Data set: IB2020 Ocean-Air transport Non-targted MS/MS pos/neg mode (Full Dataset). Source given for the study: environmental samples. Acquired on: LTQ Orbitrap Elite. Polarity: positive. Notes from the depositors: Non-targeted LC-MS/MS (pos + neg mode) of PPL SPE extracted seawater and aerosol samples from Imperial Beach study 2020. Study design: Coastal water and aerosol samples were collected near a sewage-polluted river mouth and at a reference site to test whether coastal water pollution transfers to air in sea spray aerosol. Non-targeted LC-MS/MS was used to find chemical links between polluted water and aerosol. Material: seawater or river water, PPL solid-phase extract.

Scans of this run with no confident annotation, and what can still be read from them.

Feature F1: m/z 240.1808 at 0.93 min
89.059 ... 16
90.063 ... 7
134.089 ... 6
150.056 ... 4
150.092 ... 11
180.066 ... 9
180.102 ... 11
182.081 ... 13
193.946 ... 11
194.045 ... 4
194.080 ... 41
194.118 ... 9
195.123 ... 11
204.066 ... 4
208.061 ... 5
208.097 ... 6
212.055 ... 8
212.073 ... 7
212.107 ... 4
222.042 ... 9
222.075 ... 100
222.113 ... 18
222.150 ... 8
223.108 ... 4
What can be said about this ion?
The ion is C10H26NO5+. This scan alone may not settle the call.

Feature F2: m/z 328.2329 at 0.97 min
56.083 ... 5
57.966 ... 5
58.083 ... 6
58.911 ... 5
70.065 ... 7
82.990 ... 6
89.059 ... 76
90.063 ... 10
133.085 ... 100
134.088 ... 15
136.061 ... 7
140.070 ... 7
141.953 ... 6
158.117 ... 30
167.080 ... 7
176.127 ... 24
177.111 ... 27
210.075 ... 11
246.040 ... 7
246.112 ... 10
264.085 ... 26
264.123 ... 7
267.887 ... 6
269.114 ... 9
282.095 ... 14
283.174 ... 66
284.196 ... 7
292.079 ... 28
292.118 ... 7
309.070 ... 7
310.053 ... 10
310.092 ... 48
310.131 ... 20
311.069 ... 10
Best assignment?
Tentative composition C14H34NO7+. Estimated probability 0.67.
Peak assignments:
  283.174 C12H27O7+ (C2H7N lost)
  177.111 C8H17O4+
  176.127 C8H18NO3+
  158.117 C8H16NO2+
  89.059 C4H9O2+

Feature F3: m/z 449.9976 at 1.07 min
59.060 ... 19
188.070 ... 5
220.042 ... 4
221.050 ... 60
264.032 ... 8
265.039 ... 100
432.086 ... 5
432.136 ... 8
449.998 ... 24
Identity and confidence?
By mass alone: 59.060 C2H7N2+. Candidate ion formulas, none certain: C18H13ClN3O5S2+, score 0.37.

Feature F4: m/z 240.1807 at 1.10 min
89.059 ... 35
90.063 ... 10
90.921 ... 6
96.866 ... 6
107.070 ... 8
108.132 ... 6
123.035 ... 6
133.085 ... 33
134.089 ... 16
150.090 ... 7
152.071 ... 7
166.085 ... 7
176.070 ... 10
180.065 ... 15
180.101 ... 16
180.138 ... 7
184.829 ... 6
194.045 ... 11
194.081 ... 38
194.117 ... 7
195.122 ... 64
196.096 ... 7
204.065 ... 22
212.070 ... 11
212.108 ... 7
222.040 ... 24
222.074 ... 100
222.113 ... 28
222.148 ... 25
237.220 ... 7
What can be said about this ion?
The ion is C10H26NO5+. This scan alone may not settle the call.

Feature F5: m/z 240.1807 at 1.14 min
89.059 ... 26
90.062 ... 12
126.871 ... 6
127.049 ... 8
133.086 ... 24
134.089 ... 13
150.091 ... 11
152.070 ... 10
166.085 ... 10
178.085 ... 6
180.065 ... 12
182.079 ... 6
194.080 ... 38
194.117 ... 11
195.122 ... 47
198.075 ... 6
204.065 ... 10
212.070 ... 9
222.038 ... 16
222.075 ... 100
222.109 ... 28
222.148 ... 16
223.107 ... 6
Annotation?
The ion is C10H26NO5+. This scan alone may not settle the call.

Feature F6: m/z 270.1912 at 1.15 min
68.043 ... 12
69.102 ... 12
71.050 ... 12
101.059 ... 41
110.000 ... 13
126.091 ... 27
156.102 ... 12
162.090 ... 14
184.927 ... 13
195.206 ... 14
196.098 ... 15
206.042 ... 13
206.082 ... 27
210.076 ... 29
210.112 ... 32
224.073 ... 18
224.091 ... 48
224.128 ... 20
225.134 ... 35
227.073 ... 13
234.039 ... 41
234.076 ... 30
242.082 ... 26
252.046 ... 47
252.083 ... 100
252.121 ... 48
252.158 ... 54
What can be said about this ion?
Neutral losses: C2H7N to 225.134.

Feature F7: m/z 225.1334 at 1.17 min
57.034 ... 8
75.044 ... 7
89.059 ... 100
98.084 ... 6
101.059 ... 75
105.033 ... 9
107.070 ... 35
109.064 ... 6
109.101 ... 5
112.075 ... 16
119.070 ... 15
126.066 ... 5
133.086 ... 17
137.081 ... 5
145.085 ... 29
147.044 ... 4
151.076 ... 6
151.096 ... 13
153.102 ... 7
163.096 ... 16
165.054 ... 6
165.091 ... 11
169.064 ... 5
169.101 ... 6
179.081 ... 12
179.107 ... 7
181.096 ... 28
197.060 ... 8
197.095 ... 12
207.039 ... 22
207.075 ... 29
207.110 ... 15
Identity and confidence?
By mass alone: 153.102 C8H13N2O+, 137.081 C5H13O4+, 119.070 C5H11O3+, 112.075 C6H10NO+, 107.070 C4H11O3+, 89.059 C4H9O2+, 75.044 C3H7O2+. Possible markers: 89.059 (polyethylene glycol unit).

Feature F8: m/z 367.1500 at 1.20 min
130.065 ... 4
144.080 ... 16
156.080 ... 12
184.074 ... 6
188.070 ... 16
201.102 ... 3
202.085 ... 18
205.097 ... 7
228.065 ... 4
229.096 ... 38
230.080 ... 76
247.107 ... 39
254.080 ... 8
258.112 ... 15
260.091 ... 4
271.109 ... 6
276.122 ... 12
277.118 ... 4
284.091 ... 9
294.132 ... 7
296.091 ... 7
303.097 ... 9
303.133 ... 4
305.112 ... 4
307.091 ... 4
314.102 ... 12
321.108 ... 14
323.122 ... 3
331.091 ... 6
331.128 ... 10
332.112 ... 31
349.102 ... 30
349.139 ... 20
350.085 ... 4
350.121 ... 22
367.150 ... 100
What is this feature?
Tentatively Tryptophan 2-C-mannoside, NC(Cc1c(C2OC(CO)C(O)C(O)C2O)[nH]c2ccccc12)C(=O)O (C17H22N2O7, [M+H]+). Estimated probability 0.60.
Peak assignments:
  367.150 C17H23N2O7+ precursor
  350.121 C17H20NO7+ (NH3 lost)
  349.139 C17H21N2O6+ (H2O lost)
  332.112 C17H18NO6+ (H2O + NH3 lost)
  331.128 C17H19N2O5+ (2 H2O lost)
  323.122 C15H19N2O6+ (C2H4O lost)
  321.108 C15H17N2O6+ (C2H6O lost)
  314.102 C17H16NO5+ (2 H2O + NH3 lost)
  307.091 C14H15N2O6+ (C3H8O lost)
  305.112 C15H17N2O5+ (C2H6O2 lost)
  303.133 C16H19N2O4+ (CH2O2 + H2O lost)
  303.097 C15H15N2O5+ (C2H8O2 lost)
  296.091 C17H14NO4+ (H9NO3 lost)
  294.132 C15H20NO5+ (C2H3NO2 lost)
  284.091 C16H14NO4+ (CH9NO3 lost)
  277.118 C14H17N2O4+ (C3H6O3 lost)
  276.122 C15H18NO4+ (C2H5NO3 lost)
  260.091 C14H14NO4+
  258.112 C15H16NO3+
  254.080 C15H12NO3+
  247.107 C13H15N2O3+
  230.080 C13H12NO3+
  229.096 C13H13N2O2+
  205.097 C11H13N2O2+
  202.085 C12H12NO2+
  201.102 C12H13N2O+
  188.070 C11H10NO2+
  184.074 C12H10NO+
  156.080 C11H10N+
  144.080 C10H10N+
  130.065 C9H8N+
Structure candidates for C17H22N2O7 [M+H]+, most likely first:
  Tryptophan 2-C-mannoside, NC(Cc1c(C2OC(CO)C(O)C(O)C2O)[nH]c2ccccc12)C(=O)O: 60%
  O=C(O)C1Cc2c([nH]c3ccccc23)C(C(O)C(O)C(O)C(O)CO)N1: 10%
  1-beta-D-Glucopyranosyl-L-tryptophan, NC(Cc1cn(C2OC(CO)C(O)C(O)C2O)c2ccccc12)C(=O)O: 6%
  not listed: 24%

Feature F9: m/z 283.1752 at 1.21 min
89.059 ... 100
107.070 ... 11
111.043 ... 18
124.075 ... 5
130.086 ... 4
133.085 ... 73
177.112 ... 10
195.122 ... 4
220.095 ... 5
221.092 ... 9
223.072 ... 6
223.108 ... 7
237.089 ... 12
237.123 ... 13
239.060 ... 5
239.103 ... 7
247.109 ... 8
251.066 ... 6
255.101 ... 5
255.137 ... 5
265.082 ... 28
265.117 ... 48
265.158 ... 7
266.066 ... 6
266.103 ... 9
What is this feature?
By mass alone: 107.070 C4H11O3+, 89.059 C4H9O2+. Possible markers: 89.059 (polyethylene glycol unit).

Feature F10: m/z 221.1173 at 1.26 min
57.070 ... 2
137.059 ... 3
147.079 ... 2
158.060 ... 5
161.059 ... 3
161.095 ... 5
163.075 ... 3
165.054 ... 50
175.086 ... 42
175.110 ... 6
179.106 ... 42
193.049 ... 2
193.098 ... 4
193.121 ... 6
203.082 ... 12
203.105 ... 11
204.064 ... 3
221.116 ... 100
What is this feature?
Tentative composition C13H17O3+. Estimated probability 0.70.
Peak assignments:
  221.116 C13H17O3+ precursor
  193.121 C12H17O2+ (CO lost)
  179.106 C11H15O2+ (C2H2O lost)
  165.054 C9H9O3+ (C4H8 lost)
  163.075 C10H11O2+ (C3H6O lost)
  161.095 C11H13O+ (C2H4O2 lost)
  161.059 C10H9O2+ (C3H8O lost)
  147.079 C10H11O+ (C3H6O2 lost)
  137.059 C8H9O2+ (C5H8O lost)
  57.070 C4H9+

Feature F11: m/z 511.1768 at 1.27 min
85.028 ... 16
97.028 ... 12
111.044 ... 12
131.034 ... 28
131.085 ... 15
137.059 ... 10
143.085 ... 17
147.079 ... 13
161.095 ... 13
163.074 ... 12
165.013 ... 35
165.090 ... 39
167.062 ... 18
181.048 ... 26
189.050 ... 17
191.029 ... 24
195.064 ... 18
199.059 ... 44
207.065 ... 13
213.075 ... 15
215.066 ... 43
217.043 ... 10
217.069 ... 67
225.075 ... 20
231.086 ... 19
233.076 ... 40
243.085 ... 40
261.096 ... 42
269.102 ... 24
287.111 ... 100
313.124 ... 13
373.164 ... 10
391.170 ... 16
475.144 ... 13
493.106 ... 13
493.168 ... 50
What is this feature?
By mass alone: 143.085 C11H11+, 131.085 C10H11+, 131.034 C5H7O4+, 111.044 C6H7O2+, 97.028 C5H5O2+, 85.028 C4H5O2+. Candidate ion formulas, none certain: C26H25F2N4O5+, score 0.11.

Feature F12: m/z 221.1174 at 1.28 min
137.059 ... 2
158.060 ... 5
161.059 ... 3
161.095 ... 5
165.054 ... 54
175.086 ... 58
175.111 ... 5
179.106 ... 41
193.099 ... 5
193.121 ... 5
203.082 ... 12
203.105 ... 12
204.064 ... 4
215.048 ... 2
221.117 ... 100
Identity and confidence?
Tentative composition C13H17O3+. Estimated probability 0.70.
Peak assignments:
  221.117 C13H17O3+ precursor
  193.121 C12H17O2+ (CO lost)
  179.106 C11H15O2+ (C2H2O lost)
  175.111 C12H15O+ (CH2O2 lost)
  165.054 C9H9O3+ (C4H8 lost)
  161.095 C11H13O+ (C2H4O2 lost)
  161.059 C10H9O2+ (C3H8O lost)
  137.059 C8H9O2+ (C5H8O lost)

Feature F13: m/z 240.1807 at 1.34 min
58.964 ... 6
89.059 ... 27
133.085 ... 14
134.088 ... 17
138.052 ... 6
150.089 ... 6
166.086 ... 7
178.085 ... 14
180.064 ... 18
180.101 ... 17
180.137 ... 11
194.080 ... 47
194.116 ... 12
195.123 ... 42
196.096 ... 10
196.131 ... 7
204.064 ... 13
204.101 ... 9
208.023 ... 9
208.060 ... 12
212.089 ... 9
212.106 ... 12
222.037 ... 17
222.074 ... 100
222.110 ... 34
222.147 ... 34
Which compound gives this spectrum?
Tentative composition C10H26NO5+.

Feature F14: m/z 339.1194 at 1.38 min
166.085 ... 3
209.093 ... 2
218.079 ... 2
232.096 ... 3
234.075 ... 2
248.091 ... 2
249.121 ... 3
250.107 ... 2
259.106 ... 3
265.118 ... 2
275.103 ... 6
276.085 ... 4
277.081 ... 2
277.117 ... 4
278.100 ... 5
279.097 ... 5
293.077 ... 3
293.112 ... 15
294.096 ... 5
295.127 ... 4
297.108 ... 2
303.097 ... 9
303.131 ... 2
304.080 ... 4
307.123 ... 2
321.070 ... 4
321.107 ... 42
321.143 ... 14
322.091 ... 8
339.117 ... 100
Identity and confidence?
Ion C15H19N2O7+, likely [M+H]+ of C15H18N2O7; structure open. Estimated probability 0.86.
Peak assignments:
  339.117 C15H19N2O7+ precursor
  322.091 C15H16NO7+ (NH3 lost)
  321.107 C15H17N2O6+ (H2O lost)
  304.080 C15H14NO6+ (H2O + NH3 lost)
  303.097 C15H15N2O5+ (2 H2O lost)
  297.108 C13H17N2O6+ (C2H2O lost)
  295.127 C14H19N2O5+ (CO2 lost)
  294.096 C14H16NO6+ (CH3NO lost)
  293.112 C14H17N2O5+ (CH2O2 lost)
  279.097 C13H15N2O5+ (C2H4O2 lost)
  278.100 C14H16NO5+ (CH3NO2 lost)
  277.117 C14H17N2O4+ (CH2O3 lost)
  277.081 C13H13N2O5+ (C2H6O2 lost)
  276.085 C14H14NO5+ (CH5NO2 lost)
  265.118 C13H17N2O4+ (C2H2O3 lost)
  250.107 C13H16NO4+ (C2H3NO3 lost)
  248.091 C13H14NO4+ (C2H5NO3 lost)
  234.075 C12H12NO4+
  232.096 C13H14NO3+
  166.085 C9H12NO2+

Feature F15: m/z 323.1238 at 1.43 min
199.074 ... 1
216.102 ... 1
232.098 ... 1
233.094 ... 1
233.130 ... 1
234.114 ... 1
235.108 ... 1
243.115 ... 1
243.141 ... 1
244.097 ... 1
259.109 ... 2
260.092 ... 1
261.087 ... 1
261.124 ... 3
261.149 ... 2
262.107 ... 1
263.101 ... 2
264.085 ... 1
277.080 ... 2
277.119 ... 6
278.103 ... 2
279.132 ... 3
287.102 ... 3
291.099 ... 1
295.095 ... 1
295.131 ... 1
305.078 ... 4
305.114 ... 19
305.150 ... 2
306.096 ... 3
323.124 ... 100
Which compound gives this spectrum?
The ion is C15H19N2O6+. This scan alone may not settle the call.

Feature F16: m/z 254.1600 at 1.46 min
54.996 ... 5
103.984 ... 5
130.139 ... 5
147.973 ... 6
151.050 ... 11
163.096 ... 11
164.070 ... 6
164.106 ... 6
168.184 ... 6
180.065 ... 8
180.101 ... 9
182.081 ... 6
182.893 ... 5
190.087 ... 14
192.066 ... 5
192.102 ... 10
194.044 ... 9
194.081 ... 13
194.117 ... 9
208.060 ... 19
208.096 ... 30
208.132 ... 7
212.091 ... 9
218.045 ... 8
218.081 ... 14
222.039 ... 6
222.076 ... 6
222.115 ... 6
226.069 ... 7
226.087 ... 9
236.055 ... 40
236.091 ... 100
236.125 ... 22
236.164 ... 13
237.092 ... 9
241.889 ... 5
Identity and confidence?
The ion is C10H24NO6+. This scan alone may not settle the call.
